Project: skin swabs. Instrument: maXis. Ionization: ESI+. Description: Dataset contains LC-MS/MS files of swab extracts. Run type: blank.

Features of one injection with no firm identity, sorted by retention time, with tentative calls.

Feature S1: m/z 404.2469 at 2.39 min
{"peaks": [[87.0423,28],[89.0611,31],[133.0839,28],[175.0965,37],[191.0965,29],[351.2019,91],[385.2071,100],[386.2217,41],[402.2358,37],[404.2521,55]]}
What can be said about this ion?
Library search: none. Formula: undetermined. Low-mass fragments fit 89.0611 C4H9O2+, 87.0423 C4H7O2+. Often a marker: 89.0611 (polyethylene glycol unit); isomers are possible.

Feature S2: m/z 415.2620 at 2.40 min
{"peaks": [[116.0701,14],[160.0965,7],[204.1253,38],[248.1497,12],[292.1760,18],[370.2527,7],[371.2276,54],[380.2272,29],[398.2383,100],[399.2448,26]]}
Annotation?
Tentative composition C17H39N2O9+. Another ion of the same compound would help confirm this.

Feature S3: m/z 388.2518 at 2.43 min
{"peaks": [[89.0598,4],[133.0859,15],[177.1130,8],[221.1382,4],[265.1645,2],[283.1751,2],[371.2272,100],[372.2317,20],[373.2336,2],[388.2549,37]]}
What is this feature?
Peaks explained: 371.2272 C16H35O9+, 177.1130 C8H17O4+, 133.0859 C6H13O3+, 89.0598 C4H9O2+. Likely Octaethylene glycol, OCCOCCOCCOCCOCCOCCOCCOCCO (C16H34O9, [M+NH4]+). Class: Organooxygen compounds.
Possible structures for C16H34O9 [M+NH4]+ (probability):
- 89% Octaethylene glycol, OCCOCCOCCOCCOCCOCCOCCOCCO
- 11% other

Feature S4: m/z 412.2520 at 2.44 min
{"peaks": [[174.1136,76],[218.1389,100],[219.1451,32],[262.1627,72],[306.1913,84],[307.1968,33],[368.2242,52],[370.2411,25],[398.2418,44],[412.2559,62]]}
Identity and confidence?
Tentative composition C18H38NO9+. Another ion of the same compound would help confirm this.

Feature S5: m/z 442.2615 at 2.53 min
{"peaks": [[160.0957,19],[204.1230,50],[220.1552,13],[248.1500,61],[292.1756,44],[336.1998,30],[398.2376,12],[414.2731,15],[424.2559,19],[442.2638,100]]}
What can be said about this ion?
Assigned ions: 336.1998 C15H30NO7+, 292.1756 C13H26NO6+, 248.1500 C11H22NO5+, 204.1230 C9H18NO4+. Likely formula C19H39NO10 ([M+H]+, ion C19H40NO10+).
Possible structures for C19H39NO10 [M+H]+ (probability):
- 19% O=CN(CCOCCOCCOCCO)CCOCCOCCOCCOCCO (in silico)
- 81% other

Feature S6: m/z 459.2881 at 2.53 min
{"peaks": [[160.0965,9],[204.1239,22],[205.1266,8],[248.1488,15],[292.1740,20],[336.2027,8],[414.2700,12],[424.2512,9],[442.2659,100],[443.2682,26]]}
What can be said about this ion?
Tentative composition C19H43N2O10+. Another ion of the same compound would help confirm this.

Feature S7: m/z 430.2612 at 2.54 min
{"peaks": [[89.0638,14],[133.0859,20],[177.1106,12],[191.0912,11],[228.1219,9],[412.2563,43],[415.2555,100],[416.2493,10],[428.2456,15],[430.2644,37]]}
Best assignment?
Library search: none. Formula: undetermined.

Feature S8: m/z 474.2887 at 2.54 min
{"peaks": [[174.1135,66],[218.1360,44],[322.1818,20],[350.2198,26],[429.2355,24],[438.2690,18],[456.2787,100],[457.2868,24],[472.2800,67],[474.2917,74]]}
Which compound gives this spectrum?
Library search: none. Formula: undetermined. Losses from the precursor: H2O to 456.2787, 2 H2O to 438.2690.
